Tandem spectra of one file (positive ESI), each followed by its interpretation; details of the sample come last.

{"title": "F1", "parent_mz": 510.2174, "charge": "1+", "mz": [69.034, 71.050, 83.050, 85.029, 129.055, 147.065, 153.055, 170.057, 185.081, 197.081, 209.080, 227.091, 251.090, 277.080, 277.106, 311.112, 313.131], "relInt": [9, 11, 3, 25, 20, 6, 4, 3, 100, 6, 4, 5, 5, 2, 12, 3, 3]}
[M+NH4]+ of C21H32O13; a weak lead is COc1cc(OC2OC(CO)C(O)C(O)C2OC2OC(C)C(O)C(O)C2O)cc(OC)c1OC or something close to it. Observed at 3.7 min.
Peaks: 277.106: C15H17O5+ | 251.090: C13H15O5+ | 227.091: C11H15O5+ | 197.081: C10H13O4+ | 185.081: C9H13O4+ | 147.065: C6H11O4+ | 129.055: C6H9O3+ | 85.029: C4H5O2+ | 71.050: C4H7O+ | 69.034: C4H5O+

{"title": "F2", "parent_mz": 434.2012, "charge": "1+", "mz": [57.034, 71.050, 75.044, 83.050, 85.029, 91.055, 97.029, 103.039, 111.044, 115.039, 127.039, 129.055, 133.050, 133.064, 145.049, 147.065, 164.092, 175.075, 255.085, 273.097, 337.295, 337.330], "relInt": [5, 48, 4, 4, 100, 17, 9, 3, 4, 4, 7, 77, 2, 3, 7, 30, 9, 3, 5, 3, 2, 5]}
[M+NH4]+ of C19H28O10; a weak lead is CC1OC(OC2C(OCc3ccccc3)OC(CO)C(O)C2O)C(O)C(O)C1O or something close to it. Observed at 3.9 min.
Possible structures for C19H28O10 [M+NH4]+ (probability): hydrangeifolin I, CC1OC(OCC2OC(OCc3ccccc3)C(O)C(O)C2O)C(O)C(O)C1O: 0.15 | CC1OC(OC2C(OCc3ccccc3)OC(CO)C(O)C2O)C(O)C(O)C1O: 0.12 | not listed: 0.73
Peaks: 255.085: C12H15O6+ | 164.092: C6H14NO4+ | 147.065: C6H11O4+ | 145.049: C6H9O4+ | 129.055: C6H9O3+ | 127.039: C6H7O3+ | 111.044: C6H7O2+ | 97.029: C5H5O2+ | 91.055: C7H7+ | 85.029: C4H5O2+ | 75.044: C3H7O2+ | 71.050: C4H7O+ | 57.034: C3H5O+

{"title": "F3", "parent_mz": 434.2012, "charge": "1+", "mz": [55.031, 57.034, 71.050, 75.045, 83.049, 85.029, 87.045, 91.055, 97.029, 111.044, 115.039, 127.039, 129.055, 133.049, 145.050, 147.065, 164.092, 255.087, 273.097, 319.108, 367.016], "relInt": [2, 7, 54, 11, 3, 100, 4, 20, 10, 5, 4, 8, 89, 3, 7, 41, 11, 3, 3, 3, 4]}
[M+NH4]+ of C19H28O10; a weak lead is CC1OC(OC2C(OCc3ccccc3)OC(CO)C(O)C2O)C(O)C(O)C1O or something close to it. Likely class: Organooxygen compounds. Observed at 3.9 min.
Possible structures for C19H28O10 [M+NH4]+ (probability): hydrangeifolin I, CC1OC(OCC2OC(OCc3ccccc3)C(O)C(O)C2O)C(O)C(O)C1O: 0.15 | CC1OC(OC2C(OCc3ccccc3)OC(CO)C(O)C2O)C(O)C(O)C1O: 0.12 | not listed: 0.73
Peaks: 164.092: C6H14NO4+ | 147.065: C6H11O4+ | 145.050: C6H9O4+ | 129.055: C6H9O3+ | 127.039: C6H7O3+ | 111.044: C6H7O2+ | 97.029: C5H5O2+ | 91.055: C7H7+ | 85.029: C4H5O2+ | 75.045: C3H7O2+ | 71.050: C4H7O+ | 57.034: C3H5O+

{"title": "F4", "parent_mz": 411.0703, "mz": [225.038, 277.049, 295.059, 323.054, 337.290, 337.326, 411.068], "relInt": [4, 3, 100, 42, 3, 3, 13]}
Ion formula probably C21H15O9+. Observed at 3.9 min.
Peaks: 411.068: C21H15O9+ precursor | 323.054: C18H11O6+ (C3H4O3 lost) | 295.059: C17H11O5+

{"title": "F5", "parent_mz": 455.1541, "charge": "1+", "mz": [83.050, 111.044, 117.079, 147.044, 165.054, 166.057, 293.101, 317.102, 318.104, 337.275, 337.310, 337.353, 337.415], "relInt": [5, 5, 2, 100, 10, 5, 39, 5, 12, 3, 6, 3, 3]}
Ion formula probably C21H27O11+. Observed at 4.0 min.
Possible structures for C21H26O11 [M+H]+ (probability): O=C(C=Cc1ccc(O)cc1)OC1C(O)C=CC(OC2OC(CO)C(O)C(O)C2O)C1O (in silico): 0.13 | not listed: 0.87
Peaks: 317.102: C17H17O6+ | 293.101: C15H17O6+ | 165.054: C9H9O3+ | 147.044: C9H7O2+ | 111.044: C6H7O2+ | 83.050: C5H7O+

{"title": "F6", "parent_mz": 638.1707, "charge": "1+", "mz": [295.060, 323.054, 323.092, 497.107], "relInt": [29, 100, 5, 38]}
Ion formula probably C26H33NNaO16+. This ion alone may not settle the call. Observed at 4.1 min.
Peaks: 497.107: C25H21O11+ | 323.054: C18H11O6+ | 295.060: C17H11O5+

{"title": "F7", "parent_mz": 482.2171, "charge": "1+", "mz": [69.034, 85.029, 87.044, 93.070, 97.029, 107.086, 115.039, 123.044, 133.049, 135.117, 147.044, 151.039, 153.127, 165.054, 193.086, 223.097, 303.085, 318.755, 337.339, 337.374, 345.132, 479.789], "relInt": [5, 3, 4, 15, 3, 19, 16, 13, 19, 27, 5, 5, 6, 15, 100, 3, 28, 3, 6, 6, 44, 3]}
Ion formula probably C27H32NO7+. Observed at 4.1 min.
Peaks: 345.132: C19H21O6+ | 303.085: C16H15O6+ | 193.086: C11H13O3+ | 165.054: C9H9O3+ | 153.127: C10H17O+ | 151.039: C8H7O3+ | 147.044: C9H7O2+ | 135.117: C10H15+ | 133.049: C5H9O4+ | 123.044: C7H7O2+ | 115.039: C5H7O3+ | 107.086: C8H11+ | 93.070: C7H9+ | 87.044: C4H7O2+ | 69.034: C4H5O+

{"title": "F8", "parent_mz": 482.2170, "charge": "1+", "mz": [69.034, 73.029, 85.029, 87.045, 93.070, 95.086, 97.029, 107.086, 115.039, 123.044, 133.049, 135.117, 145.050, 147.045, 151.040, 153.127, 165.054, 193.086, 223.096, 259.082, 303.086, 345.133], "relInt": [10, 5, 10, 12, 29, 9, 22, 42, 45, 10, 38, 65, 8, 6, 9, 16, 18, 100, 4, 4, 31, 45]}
Ion formula probably C27H32NO7+. Observed at 4.1 min.
Peaks: 345.133: C19H21O6+ | 303.086: C16H15O6+ | 259.082: C11H15O7+ | 223.096: C12H15O4+ | 193.086: C11H13O3+ | 165.054: C9H9O3+ | 153.127: C10H17O+ | 147.045: C9H7O2+ | 145.050: C6H9O4+ | 135.117: C10H15+ | 133.049: C5H9O4+ | 123.044: C7H7O2+ | 115.039: C5H7O3+ | 107.086: C8H11+ | 97.029: C5H5O2+ | 95.086: C7H11+ | 93.070: C7H9+ | 87.045: C4H7O2+ | 85.029: C4H5O2+ | 73.029: C3H5O2+ | 69.034: C4H5O+

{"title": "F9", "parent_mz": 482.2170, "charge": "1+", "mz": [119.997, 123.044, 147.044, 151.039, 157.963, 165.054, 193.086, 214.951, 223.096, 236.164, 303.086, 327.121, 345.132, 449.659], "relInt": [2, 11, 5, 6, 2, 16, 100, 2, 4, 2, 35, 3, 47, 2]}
Ion formula probably C27H32NO7+. Observed at 4.2 min.
Peaks: 345.132: C19H21O6+ | 303.086: C16H15O6+ | 223.096: C12H15O4+ | 193.086: C11H13O3+ | 165.054: C9H9O3+ | 151.039: C8H7O3+ | 147.044: C9H7O2+ | 123.044: C7H7O2+

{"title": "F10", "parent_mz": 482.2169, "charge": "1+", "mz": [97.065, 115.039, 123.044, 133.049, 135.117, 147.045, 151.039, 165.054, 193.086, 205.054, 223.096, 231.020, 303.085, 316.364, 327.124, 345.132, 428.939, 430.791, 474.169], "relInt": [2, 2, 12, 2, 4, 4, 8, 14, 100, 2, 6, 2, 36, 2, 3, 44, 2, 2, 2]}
Ion formula probably C27H32NO7+. Observed at 4.2 min.
Peaks: 345.132: C19H21O6+ | 303.085: C16H15O6+ | 223.096: C12H15O4+ | 193.086: C11H13O3+ | 165.054: C9H9O3+ | 151.039: C8H7O3+ | 135.117: C10H15+ | 123.044: C7H7O2+

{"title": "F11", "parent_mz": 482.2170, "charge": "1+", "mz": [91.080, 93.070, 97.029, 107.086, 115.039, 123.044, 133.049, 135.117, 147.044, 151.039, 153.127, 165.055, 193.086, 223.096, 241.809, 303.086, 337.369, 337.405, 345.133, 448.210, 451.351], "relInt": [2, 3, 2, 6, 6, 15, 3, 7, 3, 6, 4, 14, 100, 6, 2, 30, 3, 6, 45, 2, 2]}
Ion formula probably C27H32NO7+. Observed at 4.2 min.
Peaks: 345.133: C19H21O6+ | 303.086: C16H15O6+ | 223.096: C12H15O4+ | 193.086: C11H13O3+ | 165.055: C9H9O3+ | 153.127: C10H17O+ | 151.039: C8H7O3+ | 135.117: C10H15+ | 123.044: C7H7O2+ | 115.039: C5H7O3+ | 107.086: C8H11+

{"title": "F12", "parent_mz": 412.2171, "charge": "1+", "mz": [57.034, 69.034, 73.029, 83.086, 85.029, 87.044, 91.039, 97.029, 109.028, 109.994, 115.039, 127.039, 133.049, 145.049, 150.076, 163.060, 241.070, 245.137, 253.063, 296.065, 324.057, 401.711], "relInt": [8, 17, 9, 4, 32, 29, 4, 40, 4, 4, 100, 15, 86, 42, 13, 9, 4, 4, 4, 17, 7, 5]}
[M+NH4]+ of C17H30O10; a weak lead is CC(C)=CCCOC1OC(COC2OCC(O)(CO)C2O)C(O)C(O)C1O or something close to it. Likely class: Fatty Acyls. Observed at 4.3 min.
Peaks: 163.060: C6H11O5+ | 150.076: C5H12NO4+ | 145.049: C6H9O4+ | 133.049: C5H9O4+ | 127.039: C6H7O3+ | 115.039: C5H7O3+ | 97.029: C5H5O2+ | 91.039: C3H7O3+ | 87.044: C4H7O2+ | 85.029: C4H5O2+ | 83.086: C6H11+ | 73.029: C3H5O2+ | 69.034: C4H5O+ | 57.034: C3H5O+

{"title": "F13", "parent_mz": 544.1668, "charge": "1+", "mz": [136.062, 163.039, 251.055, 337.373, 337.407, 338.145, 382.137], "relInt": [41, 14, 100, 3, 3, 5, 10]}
Ion C23H30NO14+, likely [M+NH4]+ of C23H26O14; structure open. A better scan would help confirm this. Observed at 4.3 min.
Possible structures for C23H26O14 [M+NH4]+ (probability): COc1cc(C(=O)OCC2OC(Oc3c(O)cc(C(=O)O)cc3OC)C(O)C(O)C2O)cc(OC)c1O (in silico): 0.07 | COc1cc(C(=O)OCC2OC(Oc3ccc(C(=O)O)c(O)c3OC)C(O)C(O)C2O)cc(OC)c1O (in silico): 0.03 | not listed: 0.90
Peaks: 338.145: C13H24NO9+ | 251.055: C12H11O6+ | 163.039: C9H7O3+

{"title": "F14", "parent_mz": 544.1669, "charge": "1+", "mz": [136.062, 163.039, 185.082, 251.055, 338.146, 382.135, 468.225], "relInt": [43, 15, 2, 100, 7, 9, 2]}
Ion C23H30NO14+, likely [M+NH4]+ of C23H26O14; structure open. A better scan would help confirm this. Observed at 4.3 min.
Possible structures for C23H26O14 [M+NH4]+ (probability): COc1cc(C(=O)OCC2OC(Oc3c(O)cc(C(=O)O)cc3OC)C(O)C(O)C2O)cc(OC)c1O (in silico): 0.07 | COc1cc(C(=O)OCC2OC(Oc3ccc(C(=O)O)c(O)c3OC)C(O)C(O)C2O)cc(OC)c1O (in silico): 0.03 | not listed: 0.90
Peaks: 251.055: C12H11O6+ | 163.039: C9H7O3+

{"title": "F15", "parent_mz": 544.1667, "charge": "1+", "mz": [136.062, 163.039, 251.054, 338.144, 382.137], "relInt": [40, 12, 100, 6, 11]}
Ion C23H30NO14+, likely [M+NH4]+ of C23H26O14; structure open. A better scan would help confirm this. Observed at 4.3 min.
Possible structures for C23H26O14 [M+NH4]+ (probability): COc1cc(C(=O)OCC2OC(Oc3c(O)cc(C(=O)O)cc3OC)C(O)C(O)C2O)cc(OC)c1O (in silico): 0.07 | COc1cc(C(=O)OCC2OC(Oc3ccc(C(=O)O)c(O)c3OC)C(O)C(O)C2O)cc(OC)c1O (in silico): 0.03 | not listed: 0.90
Peaks: 338.144: C13H24NO9+ | 251.054: C12H11O6+ | 163.039: C9H7O3+

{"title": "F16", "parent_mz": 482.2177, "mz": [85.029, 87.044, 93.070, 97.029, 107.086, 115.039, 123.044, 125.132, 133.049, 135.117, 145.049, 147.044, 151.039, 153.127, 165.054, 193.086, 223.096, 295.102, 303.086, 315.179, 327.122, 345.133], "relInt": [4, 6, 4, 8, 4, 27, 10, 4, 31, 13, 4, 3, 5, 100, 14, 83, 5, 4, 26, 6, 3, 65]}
Ion formula probably C27H32NO7+. Observed at 4.3 min.
Peaks: 345.133: C19H21O6+ | 303.086: C16H15O6+ | 223.096: C12H15O4+ | 193.086: C11H13O3+ | 165.054: C9H9O3+ | 153.127: C10H17O+ | 151.039: C8H7O3+ | 145.049: C6H9O4+ | 135.117: C10H15+ | 133.049: C5H9O4+ | 123.044: C7H7O2+ | 115.039: C5H7O3+ | 97.029: C5H5O2+ | 87.044: C4H7O2+

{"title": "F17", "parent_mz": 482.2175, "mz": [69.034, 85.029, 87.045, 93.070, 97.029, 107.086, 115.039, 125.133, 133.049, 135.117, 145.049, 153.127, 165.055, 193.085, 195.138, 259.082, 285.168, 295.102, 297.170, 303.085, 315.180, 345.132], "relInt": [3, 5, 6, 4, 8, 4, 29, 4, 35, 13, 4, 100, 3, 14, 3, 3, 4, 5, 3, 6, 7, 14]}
Low-mass fragments fit 153.127 C10H17O+, 135.117 C10H15+, 133.049 C5H9O4+, 115.039 C5H7O3+, 97.029 C5H5O2+. Formula: undetermined. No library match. Observed at 4.4 min.

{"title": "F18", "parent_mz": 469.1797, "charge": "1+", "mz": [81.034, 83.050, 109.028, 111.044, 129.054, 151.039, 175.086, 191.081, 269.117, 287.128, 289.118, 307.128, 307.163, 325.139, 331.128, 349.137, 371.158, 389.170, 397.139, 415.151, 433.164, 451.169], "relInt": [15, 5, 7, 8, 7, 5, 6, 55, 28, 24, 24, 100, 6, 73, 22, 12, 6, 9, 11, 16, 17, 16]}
Ion formula probably C21H29N2O10+. Observed at 4.5 min.
Peaks: 451.169: C21H27N2O9+ (H2O lost) | 415.151: C21H23N2O7+ (3 H2O lost) | 397.139: C21H21N2O6+ (H8O4 lost) | 389.170: C20H25N2O6+ (CH4O4 lost) | 349.137: C14H23NO9+• | 331.128: C17H19N2O5+ | 325.139: C15H21N2O6+ | 307.128: C15H19N2O5+ | 289.118: C15H17N2O4+ | 287.128: C17H19O4+ | 269.117: C17H17O3+ | 191.081: C10H11N2O2+ | 175.086: C10H11N2O+ | 151.039: C8H7O3+ | 129.054: C6H9O3+ | 111.044: C6H7O2+ | 109.028: C6H5O2+ | 83.050: C5H7O+ | 81.034: C5H5O+

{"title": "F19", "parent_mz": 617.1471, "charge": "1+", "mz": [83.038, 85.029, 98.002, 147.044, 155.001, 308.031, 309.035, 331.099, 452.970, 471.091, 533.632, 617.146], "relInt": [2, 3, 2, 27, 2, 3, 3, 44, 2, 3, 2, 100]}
[M+Na]+ of C27H30O15; probably kaempferol-3-O-rutinoside, CC1OC(OCC2OC(Oc3c(-c4ccc(O)cc4)oc4cc(O)cc(O)c4c3=O)C(O)C(O)C2O)C(O)C(O)C1O or a near isomer. Likely class: Flavonoids. Observed at 4.5 min.
Possible structures for C27H30O15 [M+Na]+ (probability): kaempferol-3-O-rutinoside, CC1OC(OCC2OC(Oc3c(-c4ccc(O)cc4)oc4cc(O)cc(O)c4c3=O)C(O)C(O)C2O)C(O)C(O)C1O: 0.47 | Kaempferol-7-O-neohesperidoside, CC1OC(OC2C(Oc3c(-c4ccc(O)cc4)oc4cc(O)cc(O)c4c3=O)OC(CO)C(O)C2O)C(O)C(O)C1O: 0.08 | kaempfenol-3-rham(4)-gluc, CC1OC(OC2C(CO)OC(Oc3c(-c4ccc(O)cc4)oc4cc(O)cc(O)c4c3=O)C(O)C2O)C(O)C(O)C1O: 0.04 | not listed: 0.41
Peaks: 617.146: C27H30NaO15+ precursor | 471.091: C23H19O11+ | 331.099: C12H20NaO9+ | 147.044: C9H7O2+ | 85.029: C4H5O2+

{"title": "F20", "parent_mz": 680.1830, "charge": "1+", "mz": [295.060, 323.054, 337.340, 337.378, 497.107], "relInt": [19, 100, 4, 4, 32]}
Candidate ion formulas, none certain: C30H34NO17+ 0.30. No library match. Observed at 4.6 min.

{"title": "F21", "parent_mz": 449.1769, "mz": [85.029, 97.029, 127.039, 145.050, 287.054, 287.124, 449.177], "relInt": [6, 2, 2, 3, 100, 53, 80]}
Ion C21H30NaO9+, likely [M+Na]+ of C21H30O9; structure open. Observed at 4.6 min.

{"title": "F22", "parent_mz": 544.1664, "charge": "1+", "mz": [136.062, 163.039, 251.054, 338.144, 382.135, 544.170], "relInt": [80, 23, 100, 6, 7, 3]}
Low-mass fragments fit 136.062 C5H6N5+. Commonly read as 136.062 (protonated adenine), though other structures fit. Candidate ion formulas, none certain: C24H26N5O10+ 0.20. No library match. Observed at 4.6 min.

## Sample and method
Sample origin: Rhaphiolepis umbellata
Acquired on: Orbitrap Fusion
Setting: botanical garden, adult live plants
Material: stem
Study: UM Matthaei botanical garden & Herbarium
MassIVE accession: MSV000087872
